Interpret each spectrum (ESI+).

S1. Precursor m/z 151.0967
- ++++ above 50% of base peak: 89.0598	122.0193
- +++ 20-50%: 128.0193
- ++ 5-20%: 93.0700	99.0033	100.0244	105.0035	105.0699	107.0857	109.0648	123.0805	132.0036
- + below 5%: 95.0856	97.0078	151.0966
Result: Likely Triethylene glycol, OCCOCCOCCO (C6H14O4, [M+H]+). Eluted at 5 s.

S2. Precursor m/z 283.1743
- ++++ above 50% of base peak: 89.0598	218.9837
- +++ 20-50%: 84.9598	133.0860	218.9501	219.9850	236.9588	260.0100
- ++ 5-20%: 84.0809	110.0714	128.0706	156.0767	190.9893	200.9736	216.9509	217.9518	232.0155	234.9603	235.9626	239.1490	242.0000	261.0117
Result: Small ions: 89.0598 C4H9O2+, 84.0809 C5H10N+. Commonly read as 89.0598 (polyethylene glycol unit), 84.0809 (lysine or pipecolate immonium), though other structures fit. Eluted at 14 s.

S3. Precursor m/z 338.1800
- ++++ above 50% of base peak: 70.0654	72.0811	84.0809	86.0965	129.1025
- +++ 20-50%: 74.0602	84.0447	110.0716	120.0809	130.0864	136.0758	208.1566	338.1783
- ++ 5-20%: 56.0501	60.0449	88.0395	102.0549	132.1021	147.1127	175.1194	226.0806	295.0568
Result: Small ions: 86.0965 C5H12N+, 84.0809 C5H10N+, 84.0447 C4H6NO+, 72.0811 C4H10N+, 70.0654 C4H8N+. Commonly read as 86.0965 (leucine or isoleucine immonium), 84.0809 (lysine or pipecolate immonium), 84.0447 (glutamate or glutamine fragment), though other structures fit. Eluted at 38 s.

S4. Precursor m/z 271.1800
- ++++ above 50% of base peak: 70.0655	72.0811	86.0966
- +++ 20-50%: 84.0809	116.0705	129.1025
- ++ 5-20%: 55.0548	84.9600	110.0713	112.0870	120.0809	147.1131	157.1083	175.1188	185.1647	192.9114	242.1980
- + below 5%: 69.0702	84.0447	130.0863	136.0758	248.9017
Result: Small ions: 120.0809 C8H10N+, 86.0966 C5H12N+, 84.0809 C5H10N+, 72.0811 C4H10N+, 70.0655 C4H8N+. Commonly read as 86.0966 (leucine or isoleucine immonium), 84.0809 (lysine or pipecolate immonium), 70.0655 (proline immonium), though other structures fit. Formula candidates: C17H23N2O+ (59% of fragment height). Eluted at 62 s.

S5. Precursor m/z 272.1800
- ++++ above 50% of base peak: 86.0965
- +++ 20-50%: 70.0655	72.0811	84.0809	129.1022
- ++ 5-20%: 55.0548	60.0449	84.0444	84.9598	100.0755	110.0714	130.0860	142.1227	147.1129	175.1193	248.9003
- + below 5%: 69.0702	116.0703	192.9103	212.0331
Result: Small ions: 86.0965 C5H12N+, 84.0809 C5H10N+, 72.0811 C4H10N+, 70.0655 C4H8N+, 60.0449 C2H6NO+. Commonly read as 86.0965 (leucine or isoleucine immonium), 84.0809 (lysine or pipecolate immonium), 70.0655 (proline immonium), though other structures fit. Eluted at 86 s.

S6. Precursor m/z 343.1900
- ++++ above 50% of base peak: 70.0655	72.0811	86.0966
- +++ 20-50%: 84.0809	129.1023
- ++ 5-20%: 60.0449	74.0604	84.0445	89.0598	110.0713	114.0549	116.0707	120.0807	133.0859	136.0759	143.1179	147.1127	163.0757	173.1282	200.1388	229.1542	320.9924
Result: Small ions: 116.0707 C5H10NO2+, 86.0966 C5H12N+, 84.0809 C5H10N+, 72.0811 C4H10N+, 70.0655 C4H8N+. Commonly read as 86.0966 (leucine or isoleucine immonium), 84.0809 (lysine or pipecolate immonium), 70.0655 (proline immonium), though other structures fit. Eluted at 99 s.

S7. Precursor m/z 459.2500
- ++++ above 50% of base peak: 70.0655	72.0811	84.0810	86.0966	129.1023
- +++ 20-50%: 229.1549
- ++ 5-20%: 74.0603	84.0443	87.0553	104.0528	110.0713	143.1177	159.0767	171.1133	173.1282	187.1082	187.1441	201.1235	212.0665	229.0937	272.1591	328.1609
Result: Small ions: 86.0966 C5H12N+, 84.0810 C5H10N+, 74.0603 C3H8NO+, 72.0811 C4H10N+, 70.0655 C4H8N+. Commonly read as 84.0810 (lysine or pipecolate immonium), 70.0655 (proline immonium), though other structures fit. Formula candidates: C25H35N2O6+ (94% of fragment height). Eluted at 108 s.

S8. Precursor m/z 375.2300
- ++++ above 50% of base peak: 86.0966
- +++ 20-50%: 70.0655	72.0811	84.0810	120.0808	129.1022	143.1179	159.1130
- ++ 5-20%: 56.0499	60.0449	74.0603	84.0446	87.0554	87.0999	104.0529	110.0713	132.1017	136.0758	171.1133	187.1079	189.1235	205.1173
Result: Small ions: 120.0808 C8H10N+, 86.0966 C5H12N+, 84.0810 C5H10N+, 72.0811 C4H10N+, 70.0655 C4H8N+. Commonly read as 120.0808 (phenylalanine immonium), 86.0966 (leucine or isoleucine immonium), 84.0810 (lysine or pipecolate immonium), though other structures fit. Formula candidates: C18H35N2O4S+ (93% of fragment height). Eluted at 120 s.

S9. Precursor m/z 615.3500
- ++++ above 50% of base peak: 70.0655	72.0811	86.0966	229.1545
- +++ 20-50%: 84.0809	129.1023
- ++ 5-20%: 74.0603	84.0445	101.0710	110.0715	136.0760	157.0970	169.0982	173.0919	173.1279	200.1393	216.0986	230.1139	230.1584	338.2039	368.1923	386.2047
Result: Small ions: 173.0919 C7H13N2O3+, 86.0966 C5H12N+, 84.0809 C5H10N+, 72.0811 C4H10N+, 70.0655 C4H8N+. Commonly read as 86.0966 (leucine or isoleucine immonium), 84.0809 (lysine or pipecolate immonium), 70.0655 (proline immonium), though other structures fit. Eluted at 135 s.

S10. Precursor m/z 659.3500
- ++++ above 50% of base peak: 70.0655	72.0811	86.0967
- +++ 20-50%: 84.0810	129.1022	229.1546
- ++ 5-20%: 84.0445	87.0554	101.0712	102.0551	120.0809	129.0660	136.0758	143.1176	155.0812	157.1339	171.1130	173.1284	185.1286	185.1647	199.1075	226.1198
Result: Small ions: 86.0967 C5H12N+, 84.0810 C5H10N+, 84.0445 C4H6NO+, 72.0811 C4H10N+, 70.0655 C4H8N+. Commonly read as 86.0967 (leucine or isoleucine immonium), 84.0810 (lysine or pipecolate immonium), 84.0445 (glutamate or glutamine fragment), though other structures fit. Formula candidates: C40H48N2NaO5+ (100% of fragment height). Eluted at 138 s.

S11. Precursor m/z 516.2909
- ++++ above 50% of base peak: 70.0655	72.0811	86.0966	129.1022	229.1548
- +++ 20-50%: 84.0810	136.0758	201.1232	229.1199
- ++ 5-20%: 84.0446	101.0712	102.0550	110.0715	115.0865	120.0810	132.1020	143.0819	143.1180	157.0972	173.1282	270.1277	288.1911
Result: Small ions: 120.0810 C8H10N+, 86.0966 C5H12N+, 84.0810 C5H10N+, 72.0811 C4H10N+, 70.0655 C4H8N+. Commonly read as 120.0810 (phenylalanine immonium), 86.0966 (leucine or isoleucine immonium), 84.0810 (lysine or pipecolate immonium), though other structures fit. Eluted at 141 s.

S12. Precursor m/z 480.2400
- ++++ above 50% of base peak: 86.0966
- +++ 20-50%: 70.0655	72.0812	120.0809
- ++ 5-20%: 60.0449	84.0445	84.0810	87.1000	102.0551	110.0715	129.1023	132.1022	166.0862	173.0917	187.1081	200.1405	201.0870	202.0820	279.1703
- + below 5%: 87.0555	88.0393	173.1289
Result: Small ions: 120.0809 C8H10N+, 86.0966 C5H12N+, 84.0810 C5H10N+, 72.0812 C4H10N+, 70.0655 C4H8N+. Commonly read as 120.0809 (phenylalanine immonium), 86.0966 (leucine or isoleucine immonium), 84.0810 (lysine or pipecolate immonium), though other structures fit. Eluted at 147 s.

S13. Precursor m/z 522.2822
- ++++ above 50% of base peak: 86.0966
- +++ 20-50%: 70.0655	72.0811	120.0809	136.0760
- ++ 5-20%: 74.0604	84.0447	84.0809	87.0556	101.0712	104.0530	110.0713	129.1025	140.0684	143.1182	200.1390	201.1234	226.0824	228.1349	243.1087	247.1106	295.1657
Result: Ion formula probably C29H41NNaO6+. This spectrum alone may not be enough to confirm it. (p = 0.68). Eluted at 147 s.

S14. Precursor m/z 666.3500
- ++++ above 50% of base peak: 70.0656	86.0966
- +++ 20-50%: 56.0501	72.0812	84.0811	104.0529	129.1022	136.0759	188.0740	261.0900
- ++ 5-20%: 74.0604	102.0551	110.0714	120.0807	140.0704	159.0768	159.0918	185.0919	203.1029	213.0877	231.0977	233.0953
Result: Small ions: 86.0966 C5H12N+, 84.0811 C5H10N+, 72.0812 C4H10N+, 70.0656 C4H8N+, 56.0501 C3H6N+. Commonly read as 86.0966 (leucine or isoleucine immonium), 84.0811 (lysine or pipecolate immonium), 70.0656 (proline immonium), though other structures fit. Eluted at 155 s.

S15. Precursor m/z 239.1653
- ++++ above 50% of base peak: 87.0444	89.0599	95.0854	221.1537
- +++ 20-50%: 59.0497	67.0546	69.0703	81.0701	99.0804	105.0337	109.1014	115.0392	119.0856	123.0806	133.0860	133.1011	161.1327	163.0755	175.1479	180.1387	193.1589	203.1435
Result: Precursor loses H2O to 221.1537, 2 H2O to 203.1435, CH2O2 to 193.1589. Small ions: 119.0856 C9H11+, 95.0854 C7H11+, 89.0599 C4H9O2+, 87.0444 C4H7O2+, 67.0546 C5H7+. Commonly read as 89.0599 (polyethylene glycol unit), though other structures fit. Eluted at 175 s.

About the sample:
Sample origin: Rattus norvegicus
Acquired on: Q Exactive
Study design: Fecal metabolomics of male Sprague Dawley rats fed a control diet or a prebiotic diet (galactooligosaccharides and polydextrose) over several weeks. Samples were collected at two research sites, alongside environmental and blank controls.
Material: feces
Study: ONR RatStudy
Keywords: Sleep Deprivation
MassIVE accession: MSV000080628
